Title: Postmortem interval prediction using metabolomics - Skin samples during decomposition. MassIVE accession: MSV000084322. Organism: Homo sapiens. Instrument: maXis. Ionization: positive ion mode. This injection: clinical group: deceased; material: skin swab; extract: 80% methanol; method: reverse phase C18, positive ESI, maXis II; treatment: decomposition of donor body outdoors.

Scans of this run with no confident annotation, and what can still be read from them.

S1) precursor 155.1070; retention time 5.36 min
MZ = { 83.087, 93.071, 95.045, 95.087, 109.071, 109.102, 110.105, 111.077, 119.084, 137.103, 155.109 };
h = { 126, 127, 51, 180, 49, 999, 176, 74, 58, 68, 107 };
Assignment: Likely formula C9H14O2 ([M+H]+, ion C9H15O2+). This scan alone may not settle the call. (p = 0.82).
Annotated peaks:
- 109.102 C8H13+
- 95.087 C7H11+
- 93.071 C7H9+

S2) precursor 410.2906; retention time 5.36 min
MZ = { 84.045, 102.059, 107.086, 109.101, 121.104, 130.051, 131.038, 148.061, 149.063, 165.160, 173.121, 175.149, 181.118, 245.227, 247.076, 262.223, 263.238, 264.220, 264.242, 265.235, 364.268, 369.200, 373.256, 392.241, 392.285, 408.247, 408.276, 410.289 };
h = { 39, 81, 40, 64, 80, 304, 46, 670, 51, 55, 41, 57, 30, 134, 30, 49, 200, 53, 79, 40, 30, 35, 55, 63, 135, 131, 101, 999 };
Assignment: Likely formula C23H39NO5 ([M+H]+, ion C23H40NO5+). Class: Carboxylic acids and derivatives. (p = 0.83).
Annotated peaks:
- 410.289 C23H40NO5+ precursor
- 264.220 C13H30NO4+
- 263.238 C18H31O+
- 245.227 C18H29+
- 175.149 C13H19+
- 148.061 C5H10NO4+
- 130.051 C5H8NO3+
- 109.101 C8H13+
- 107.086 C8H11+
- 84.045 C4H6NO+

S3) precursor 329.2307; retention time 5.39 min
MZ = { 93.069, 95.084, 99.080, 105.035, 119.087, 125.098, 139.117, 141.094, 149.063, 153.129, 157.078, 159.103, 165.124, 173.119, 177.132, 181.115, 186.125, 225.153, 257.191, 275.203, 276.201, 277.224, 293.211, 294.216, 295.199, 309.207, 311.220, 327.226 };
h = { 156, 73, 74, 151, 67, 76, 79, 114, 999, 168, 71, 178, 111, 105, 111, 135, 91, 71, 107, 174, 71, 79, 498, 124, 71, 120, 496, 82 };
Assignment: Tentative composition C18H33O5+. (p = 0.81).
Annotated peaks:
- 311.220 C18H31O4+
- 293.211 C18H29O3+
- 275.203 C18H27O2+
- 257.191 C18H25O+
- 173.119 C9H17O3+
- 159.103 C8H15O3+
- 153.129 C10H17O+
- 119.087 C9H11+
- 105.035 C7H5O+
- 99.080 C6H11O+
- 95.084 C7H11+
- 93.069 C7H9+

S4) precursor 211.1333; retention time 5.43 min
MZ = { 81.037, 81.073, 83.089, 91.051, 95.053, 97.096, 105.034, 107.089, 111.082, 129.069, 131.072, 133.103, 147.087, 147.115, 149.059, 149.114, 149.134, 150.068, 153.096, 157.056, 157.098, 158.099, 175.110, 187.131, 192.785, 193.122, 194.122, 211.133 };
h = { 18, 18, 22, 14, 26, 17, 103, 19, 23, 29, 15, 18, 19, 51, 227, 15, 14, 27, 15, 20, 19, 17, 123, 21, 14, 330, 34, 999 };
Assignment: Likely formula C12H18O3 ([M+H]+, ion C12H19O3+). (p = 0.82).
Annotated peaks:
- 211.133 C12H19O3+ precursor
- 193.122 C12H17O2+
- 175.110 C12H15O+
- 149.134 C11H17+
- 149.059 C9H9O2+
- 133.103 C10H13+
- 129.069 C10H9+
- 111.082 C7H11O+
- 105.034 C7H5O+

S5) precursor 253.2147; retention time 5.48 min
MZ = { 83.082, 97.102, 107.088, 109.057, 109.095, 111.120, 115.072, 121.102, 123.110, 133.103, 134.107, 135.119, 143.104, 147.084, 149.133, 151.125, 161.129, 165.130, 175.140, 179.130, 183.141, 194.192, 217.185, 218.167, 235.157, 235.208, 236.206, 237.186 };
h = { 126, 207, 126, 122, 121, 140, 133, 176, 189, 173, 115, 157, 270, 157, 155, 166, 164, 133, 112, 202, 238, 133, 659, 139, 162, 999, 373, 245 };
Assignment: Tentative composition C16H29O2+. Some main peaks are unassigned, so the spectrum may be mixed.

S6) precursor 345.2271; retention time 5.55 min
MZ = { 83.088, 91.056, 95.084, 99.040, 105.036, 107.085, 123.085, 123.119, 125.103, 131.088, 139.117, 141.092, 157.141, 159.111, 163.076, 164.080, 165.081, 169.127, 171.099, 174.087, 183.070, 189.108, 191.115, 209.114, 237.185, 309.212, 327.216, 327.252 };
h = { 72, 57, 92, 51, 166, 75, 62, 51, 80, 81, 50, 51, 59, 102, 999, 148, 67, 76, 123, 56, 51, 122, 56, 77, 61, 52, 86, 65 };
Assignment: Tentative composition C18H33O6+. This scan alone may not settle the call. (p = 0.78).
Annotated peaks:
- 327.216 C18H31O5+
- 237.185 C15H25O2+
- 163.076 C10H11O2+
- 141.092 C8H13O2+
- 123.119 C9H15+
- 107.085 C8H11+
- 91.056 C7H7+

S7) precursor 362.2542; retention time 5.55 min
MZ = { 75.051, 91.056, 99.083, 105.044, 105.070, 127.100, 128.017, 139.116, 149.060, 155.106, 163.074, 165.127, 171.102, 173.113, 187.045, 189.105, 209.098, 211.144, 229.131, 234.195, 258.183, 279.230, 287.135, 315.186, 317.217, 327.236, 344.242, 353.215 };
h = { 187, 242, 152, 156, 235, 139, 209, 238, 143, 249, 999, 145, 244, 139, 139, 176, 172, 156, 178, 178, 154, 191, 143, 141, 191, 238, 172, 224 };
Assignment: Losses from the precursor: H2O to 344.242. Candidate ion formulas, none certain: C18H36NO6+ 0.68. Top candidate: [M+H]+ of C18H35NO6. If C18H36NO6+: assigned ions: 344.242 C18H34NO5+, 171.102 C9H15O3+, 165.127 C11H17O+, 163.074 C10H11O2+, 155.106 C9H15O2+, 149.060 C9H9O2+, 105.070 C8H9+.

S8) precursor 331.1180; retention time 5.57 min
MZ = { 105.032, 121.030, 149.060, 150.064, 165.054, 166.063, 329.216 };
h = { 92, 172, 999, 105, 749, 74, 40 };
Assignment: Likely formula C18H18O6 ([M+H]+, ion C18H19O6+). This scan alone may not settle the call. (p = 0.92).
Ranked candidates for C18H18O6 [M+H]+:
- O=C(OCCOCCOC(=O)c1ccc(O)cc1)c1ccccc1 (in silico), p=0.07
- O=C(OCCOCCOC(=O)c1ccccc1O)c1ccccc1 (in silico), p=0.04
- other, p=0.89
Annotated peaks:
- 165.054 C9H9O3+
- 149.060 C9H9O2+
- 121.030 C7H5O2+
- 105.032 C7H5O+

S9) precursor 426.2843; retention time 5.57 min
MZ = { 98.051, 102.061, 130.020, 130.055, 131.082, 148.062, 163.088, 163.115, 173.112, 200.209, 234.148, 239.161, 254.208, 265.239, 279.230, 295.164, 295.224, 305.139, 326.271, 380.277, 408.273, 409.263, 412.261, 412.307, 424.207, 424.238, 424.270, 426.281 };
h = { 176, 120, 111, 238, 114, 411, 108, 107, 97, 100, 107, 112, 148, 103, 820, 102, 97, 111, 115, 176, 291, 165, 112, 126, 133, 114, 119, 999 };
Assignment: Tentative composition C23H40NO6+.

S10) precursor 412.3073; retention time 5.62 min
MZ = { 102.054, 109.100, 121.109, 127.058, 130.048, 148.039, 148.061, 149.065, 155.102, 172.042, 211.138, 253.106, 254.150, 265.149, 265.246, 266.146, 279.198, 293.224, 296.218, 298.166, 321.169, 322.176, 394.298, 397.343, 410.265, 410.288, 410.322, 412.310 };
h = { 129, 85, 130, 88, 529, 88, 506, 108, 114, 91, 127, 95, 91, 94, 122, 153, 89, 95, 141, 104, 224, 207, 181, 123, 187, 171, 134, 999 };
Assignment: Ion formula C23H42NO5+; adduct and structure open. This scan alone may not settle the call.

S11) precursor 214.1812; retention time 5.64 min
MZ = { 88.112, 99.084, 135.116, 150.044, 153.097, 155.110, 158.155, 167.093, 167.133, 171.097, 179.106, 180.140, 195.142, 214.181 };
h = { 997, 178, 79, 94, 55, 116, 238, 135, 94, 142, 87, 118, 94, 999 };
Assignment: Low-mass fragments fit 88.112 C5H14N+. Candidate ion formulas, none certain: C12H24NO2+ 0.26.

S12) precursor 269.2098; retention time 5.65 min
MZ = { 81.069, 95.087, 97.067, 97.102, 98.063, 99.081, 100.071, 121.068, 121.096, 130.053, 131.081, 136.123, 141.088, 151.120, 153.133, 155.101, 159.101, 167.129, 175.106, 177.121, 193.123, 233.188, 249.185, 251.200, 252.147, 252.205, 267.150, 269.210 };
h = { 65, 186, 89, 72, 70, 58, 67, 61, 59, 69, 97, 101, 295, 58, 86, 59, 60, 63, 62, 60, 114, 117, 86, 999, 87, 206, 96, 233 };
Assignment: Tentative composition C16H29O3+. (p = 0.78).
Annotated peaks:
- 269.210 C16H29O3+ precursor
- 251.200 C16H27O2+
- 233.188 C16H25O+
- 159.101 C8H15O3+
- 99.081 C6H11O+
- 97.102 C7H13+
- 81.069 C6H9+

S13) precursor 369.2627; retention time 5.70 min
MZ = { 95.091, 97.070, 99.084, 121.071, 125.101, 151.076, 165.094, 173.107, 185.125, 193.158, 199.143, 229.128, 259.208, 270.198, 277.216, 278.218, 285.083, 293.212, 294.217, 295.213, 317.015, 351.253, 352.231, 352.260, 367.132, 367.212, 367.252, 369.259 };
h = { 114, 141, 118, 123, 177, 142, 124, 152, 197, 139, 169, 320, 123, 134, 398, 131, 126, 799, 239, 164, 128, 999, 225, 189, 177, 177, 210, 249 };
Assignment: Tentative composition C21H37O5+.

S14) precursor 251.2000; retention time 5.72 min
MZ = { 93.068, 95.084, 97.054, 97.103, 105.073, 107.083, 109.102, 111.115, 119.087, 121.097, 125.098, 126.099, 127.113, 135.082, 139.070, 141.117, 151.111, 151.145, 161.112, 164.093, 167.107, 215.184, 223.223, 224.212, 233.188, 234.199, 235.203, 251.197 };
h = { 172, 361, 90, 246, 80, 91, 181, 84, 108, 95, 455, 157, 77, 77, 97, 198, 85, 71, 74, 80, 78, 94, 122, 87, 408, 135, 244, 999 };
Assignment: Low-mass fragments fit 127.113 C8H15O+, 109.102 C8H13+.

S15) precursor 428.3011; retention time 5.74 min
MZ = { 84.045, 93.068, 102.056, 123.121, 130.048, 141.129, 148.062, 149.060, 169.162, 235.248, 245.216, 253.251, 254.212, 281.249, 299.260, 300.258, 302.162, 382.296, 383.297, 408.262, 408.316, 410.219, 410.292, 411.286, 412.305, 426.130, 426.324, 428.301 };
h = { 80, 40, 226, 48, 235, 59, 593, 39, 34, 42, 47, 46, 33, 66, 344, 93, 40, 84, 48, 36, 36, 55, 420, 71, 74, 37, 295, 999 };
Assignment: Likely formula C23H41NO6 ([M+H]+, ion C23H42NO6+). Class: Carboxylic acids and derivatives. (p = 0.84).
Ranked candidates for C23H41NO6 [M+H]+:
- CCCCCCCCC1OC1CCCCCCCC(=O)NC(CCC(=O)O)C(=O)O (in silico), p=0.14
- other, p=0.86
Annotated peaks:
- 428.301 C23H42NO6+ precursor
- 410.292 C23H40NO5+
- 382.296 C22H40NO4+
- 302.162 C14H24NO6+
- 299.260 C18H35O3+
- 281.249 C18H33O2+
- 254.212 C15H28NO2+
- 253.251 C17H33O+
- 149.060 C9H9O2+
- 148.062 C5H10NO4+
- 141.129 C9H17O+
- 130.048 C5H8NO3+
- 102.056 C4H8NO2+
- 84.045 C4H6NO+
